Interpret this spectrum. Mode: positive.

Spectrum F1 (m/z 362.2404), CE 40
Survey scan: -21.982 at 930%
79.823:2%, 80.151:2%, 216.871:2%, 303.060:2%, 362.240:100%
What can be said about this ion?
Composition C18H33N3NaO3+; not identified further. This ion alone may not settle the call. tR 4.1 min.

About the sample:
Species: Homo sapiens
Acquired on: Thermo Q Exactive HF-X Orbitrap
Run details: strain: SNU-668 Erastin-resistant; material: gastric cancer cells; genotype: ESRP1 knockdown (shRNA); method: positive ion mode; sample source: siESRP1_3; chromatography: Reversed phase; ACQUITY UPLC HSS T3 (100 x 2.1 mm, 1.8 µm)
Project: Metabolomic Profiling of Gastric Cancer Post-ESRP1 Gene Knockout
